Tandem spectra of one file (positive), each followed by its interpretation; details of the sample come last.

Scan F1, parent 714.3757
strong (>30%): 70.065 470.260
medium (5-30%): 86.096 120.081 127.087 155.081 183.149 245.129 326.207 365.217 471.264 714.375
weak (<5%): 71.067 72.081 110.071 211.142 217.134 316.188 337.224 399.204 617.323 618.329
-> By mass alone: 155.081 C7H11N2O2+, 127.087 C6H11N2O+, 120.081 C8H10N+, 70.065 C4H8N+. Often a marker: 70.065 (proline immonium); isomers are possible. Elutes at 515 s.

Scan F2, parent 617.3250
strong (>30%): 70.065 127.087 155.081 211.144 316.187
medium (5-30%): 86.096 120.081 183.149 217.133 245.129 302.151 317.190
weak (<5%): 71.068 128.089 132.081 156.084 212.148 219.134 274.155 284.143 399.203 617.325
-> By mass alone: 155.081 C7H11N2O2+, 127.087 C6H11N2O+, 120.081 C8H10N+, 86.096 C5H12N+, 70.065 C4H8N+. Often a marker: 120.081 (phenylalanine immonium), 70.065 (proline immonium); isomers are possible. Elutes at 524 s.

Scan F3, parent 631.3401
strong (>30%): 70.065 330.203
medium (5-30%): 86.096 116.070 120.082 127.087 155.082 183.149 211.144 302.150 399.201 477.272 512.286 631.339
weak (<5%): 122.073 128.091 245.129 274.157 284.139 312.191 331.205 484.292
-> By mass alone: 155.082 C7H11N2O2+, 127.087 C6H11N2O+, 116.070 C5H10NO2+, 86.096 C5H12N+, 70.065 C4H8N+. Often a marker: 86.096 (leucine or isoleucine immonium), 70.065 (proline immonium); isomers are possible. Elutes at 528 s.

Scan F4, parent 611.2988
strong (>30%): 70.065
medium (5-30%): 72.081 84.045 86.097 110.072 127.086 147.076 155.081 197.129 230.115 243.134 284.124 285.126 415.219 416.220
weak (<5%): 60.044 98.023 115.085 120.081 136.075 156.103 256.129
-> By mass alone: 147.076 C5H11N2O3+, 127.086 C6H11N2O+, 110.072 C5H8N3+, 86.097 C5H12N+, 72.081 C4H10N+, 70.065 C4H8N+. Often a marker: 70.065 (proline immonium); isomers are possible. Elutes at 532 s.

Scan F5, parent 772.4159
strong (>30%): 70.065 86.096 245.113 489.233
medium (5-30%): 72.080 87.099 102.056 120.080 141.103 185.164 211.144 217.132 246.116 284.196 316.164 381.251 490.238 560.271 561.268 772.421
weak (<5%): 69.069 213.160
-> By mass alone: 120.080 C8H10N+, 86.096 C5H12N+, 70.065 C4H8N+. Often a marker: 120.080 (phenylalanine immonium), 86.096 (leucine or isoleucine immonium), 70.065 (proline immonium); isomers are possible. Elutes at 535 s.

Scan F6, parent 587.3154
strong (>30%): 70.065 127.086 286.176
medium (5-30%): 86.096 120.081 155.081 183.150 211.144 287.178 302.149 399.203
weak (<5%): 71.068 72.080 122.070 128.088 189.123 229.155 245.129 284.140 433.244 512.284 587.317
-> By mass alone: 127.086 C6H11N2O+, 120.081 C8H10N+, 86.096 C5H12N+, 70.065 C4H8N+. Often a marker: 70.065 (proline immonium); isomers are possible. Elutes at 537 s.

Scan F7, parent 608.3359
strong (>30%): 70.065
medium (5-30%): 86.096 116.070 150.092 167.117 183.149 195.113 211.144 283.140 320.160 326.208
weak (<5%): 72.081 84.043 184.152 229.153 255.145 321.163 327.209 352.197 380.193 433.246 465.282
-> By mass alone: 150.092 C9H12NO+, 116.070 C5H10NO2+, 86.096 C5H12N+, 70.065 C4H8N+. Often a marker: 70.065 (proline immonium); isomers are possible. Elutes at 537 s.

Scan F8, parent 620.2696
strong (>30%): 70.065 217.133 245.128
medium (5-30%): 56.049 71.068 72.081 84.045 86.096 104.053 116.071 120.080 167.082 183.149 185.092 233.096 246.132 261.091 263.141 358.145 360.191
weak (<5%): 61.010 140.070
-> By mass alone: 167.082 C8H11N2O2+, 116.071 C5H10NO2+, 86.096 C5H12N+, 72.081 C4H10N+, 70.065 C4H8N+, 56.049 C3H6N+. Often a marker: 86.096 (leucine or isoleucine immonium), 70.065 (proline immonium); isomers are possible. Elutes at 542 s.

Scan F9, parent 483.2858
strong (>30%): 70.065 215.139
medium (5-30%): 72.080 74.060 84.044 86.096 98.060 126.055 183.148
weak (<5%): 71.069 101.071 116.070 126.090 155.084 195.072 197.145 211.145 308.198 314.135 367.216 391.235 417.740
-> By mass alone: 126.055 C6H8NO2+, 98.060 C5H8NO+, 86.096 C5H12N+, 74.060 C3H8NO+, 72.080 C4H10N+, 70.065 C4H8N+. Often a marker: 86.096 (leucine or isoleucine immonium), 70.065 (proline immonium); isomers are possible. Elutes at 542 s.

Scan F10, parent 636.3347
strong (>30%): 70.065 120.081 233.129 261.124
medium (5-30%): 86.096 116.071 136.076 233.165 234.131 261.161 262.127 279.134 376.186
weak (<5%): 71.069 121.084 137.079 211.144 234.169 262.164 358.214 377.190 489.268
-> By mass alone: 136.076 C8H10NO+, 120.081 C8H10N+, 116.071 C5H10NO2+, 86.096 C5H12N+, 70.065 C4H8N+. Often a marker: 136.076 (tyrosine immonium), 120.081 (phenylalanine immonium), 86.096 (leucine or isoleucine immonium); isomers are possible. Elutes at 548 s.

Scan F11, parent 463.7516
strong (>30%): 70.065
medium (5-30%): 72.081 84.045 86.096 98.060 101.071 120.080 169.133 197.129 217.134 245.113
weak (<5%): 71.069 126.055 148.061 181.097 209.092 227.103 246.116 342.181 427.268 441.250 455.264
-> By mass alone: 169.133 C9H17N2O+, 120.080 C8H10N+, 101.071 C4H9N2O+, 98.060 C5H8NO+, 86.096 C5H12N+, 84.045 C4H6NO+, 72.081 C4H10N+, 70.065 C4H8N+. Often a marker: 70.065 (proline immonium); isomers are possible. Elutes at 550 s.

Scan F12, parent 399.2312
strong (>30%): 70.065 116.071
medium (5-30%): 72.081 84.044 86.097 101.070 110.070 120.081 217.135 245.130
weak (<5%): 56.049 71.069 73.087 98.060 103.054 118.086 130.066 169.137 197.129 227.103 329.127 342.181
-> Formula candidates: C20H35N2O4S+ (score 0.50, explains 70%). Top candidate: [M+H]+ of C20H34N2O4S. Under C20H35N2O4S+: assigned ions: 227.103 C10H15N2O4+, 197.129 C10H17N2O2+, 120.081 C8H10N+, 116.071 C5H10NO2+, 101.070 C4H9N2O+, 98.060 C5H8NO+, 86.097 C5H12N+, 84.044 C4H6NO+, 72.081 C4H10N+, 70.065 C4H8N+. Elutes at 567 s.

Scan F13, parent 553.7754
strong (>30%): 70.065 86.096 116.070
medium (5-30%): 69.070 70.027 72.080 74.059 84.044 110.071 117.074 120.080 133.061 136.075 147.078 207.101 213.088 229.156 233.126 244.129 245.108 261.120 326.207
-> By mass alone: 120.080 C8H10N+, 116.070 C5H10NO2+, 110.071 C5H8N3+, 86.096 C5H12N+, 84.044 C4H6NO+, 70.065 C4H8N+, 69.070 C5H9+. Often a marker: 120.080 (phenylalanine immonium), 86.096 (leucine or isoleucine immonium), 70.065 (proline immonium); isomers are possible. Elutes at 568 s.

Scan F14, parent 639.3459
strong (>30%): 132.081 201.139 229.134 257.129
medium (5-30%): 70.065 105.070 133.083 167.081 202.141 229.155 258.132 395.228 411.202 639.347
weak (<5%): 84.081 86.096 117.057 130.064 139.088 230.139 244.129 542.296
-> By mass alone: 167.081 C8H11N2O2+, 132.081 C9H10N+, 105.070 C8H9+, 70.065 C4H8N+. Often a marker: 70.065 (proline immonium); isomers are possible. Elutes at 575 s.

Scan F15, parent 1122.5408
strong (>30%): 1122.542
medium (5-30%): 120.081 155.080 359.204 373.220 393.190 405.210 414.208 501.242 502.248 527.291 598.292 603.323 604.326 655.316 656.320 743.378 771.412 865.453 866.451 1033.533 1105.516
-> Neutral losses: NH3 to 1105.516. By mass alone: 120.081 C8H10N+. Often a marker: 120.081 (phenylalanine immonium); isomers are possible. Elutes at 576 s.

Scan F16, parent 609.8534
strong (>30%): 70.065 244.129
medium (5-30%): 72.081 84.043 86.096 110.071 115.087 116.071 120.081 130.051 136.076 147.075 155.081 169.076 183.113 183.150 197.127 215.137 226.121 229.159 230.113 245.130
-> By mass alone: 155.081 C7H11N2O2+, 136.076 C8H10NO+, 120.081 C8H10N+, 116.071 C5H10NO2+, 115.087 C5H11N2O+, 110.071 C5H8N3+, 86.096 C5H12N+, 72.081 C4H10N+. Often a marker: 86.096 (leucine or isoleucine immonium); isomers are possible. Elutes at 579 s.

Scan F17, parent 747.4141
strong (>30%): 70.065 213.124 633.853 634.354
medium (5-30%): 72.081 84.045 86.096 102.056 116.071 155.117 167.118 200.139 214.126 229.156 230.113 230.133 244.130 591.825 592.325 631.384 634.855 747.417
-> By mass alone: 167.118 C9H15N2O+, 116.071 C5H10NO2+, 86.096 C5H12N+, 84.045 C4H6NO+, 72.081 C4H10N+, 70.065 C4H8N+. Often a marker: 86.096 (leucine or isoleucine immonium), 70.065 (proline immonium); isomers are possible. Elutes at 581 s.

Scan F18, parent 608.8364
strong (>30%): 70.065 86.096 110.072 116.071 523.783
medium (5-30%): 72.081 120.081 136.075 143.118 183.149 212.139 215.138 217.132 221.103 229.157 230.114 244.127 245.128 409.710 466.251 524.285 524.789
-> By mass alone: 143.118 C7H15N2O+, 136.075 C8H10NO+, 120.081 C8H10N+, 116.071 C5H10NO2+, 72.081 C4H10N+, 70.065 C4H8N+. Often a marker: 70.065 (proline immonium); isomers are possible. Elutes at 584 s.

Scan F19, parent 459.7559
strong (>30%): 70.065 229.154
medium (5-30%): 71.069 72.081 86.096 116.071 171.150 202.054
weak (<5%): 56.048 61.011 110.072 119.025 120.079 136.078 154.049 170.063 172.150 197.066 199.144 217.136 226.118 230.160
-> By mass alone: 116.071 C5H10NO2+, 86.096 C5H12N+, 72.081 C4H10N+, 70.065 C4H8N+. Often a marker: 70.065 (proline immonium); isomers are possible. Elutes at 588 s.

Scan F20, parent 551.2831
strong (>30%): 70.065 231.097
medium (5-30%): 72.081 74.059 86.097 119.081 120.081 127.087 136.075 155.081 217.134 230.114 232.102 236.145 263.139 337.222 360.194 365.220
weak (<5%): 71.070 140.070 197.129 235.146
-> By mass alone: 155.081 C7H11N2O2+, 127.087 C6H11N2O+, 120.081 C8H10N+, 119.081 C4H11N2O2+, 86.097 C5H12N+, 74.059 C3H8NO+, 72.081 C4H10N+, 70.065 C4H8N+. Often a marker: 70.065 (proline immonium); isomers are possible. Elutes at 588 s.

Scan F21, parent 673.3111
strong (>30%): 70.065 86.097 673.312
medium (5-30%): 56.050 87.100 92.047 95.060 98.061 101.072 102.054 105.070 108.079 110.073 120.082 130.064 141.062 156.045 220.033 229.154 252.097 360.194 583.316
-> By mass alone: 105.070 C8H9+, 86.097 C5H12N+, 70.065 C4H8N+. Often a marker: 86.097 (leucine or isoleucine immonium), 70.065 (proline immonium); isomers are possible. Elutes at 596 s.

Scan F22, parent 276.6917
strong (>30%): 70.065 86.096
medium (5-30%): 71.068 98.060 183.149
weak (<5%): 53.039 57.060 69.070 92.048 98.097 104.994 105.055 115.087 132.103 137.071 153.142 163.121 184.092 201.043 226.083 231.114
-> By mass alone: 70.065 C4H8N+. Often a marker: 70.065 (proline immonium); isomers are possible. Elutes at 599 s.

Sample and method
Organism: Pseudomonas aeruginosa
Mass spectrometer: timsTOF Pro
This injection: strain: isolate CH4681; material: bacterial cell pellet; medium: LB medium; time: grown to OD600 about 2; extract: methanol; method: reversed-phase C18 LC-MS, ESI positive, timsTOF Pro
Project: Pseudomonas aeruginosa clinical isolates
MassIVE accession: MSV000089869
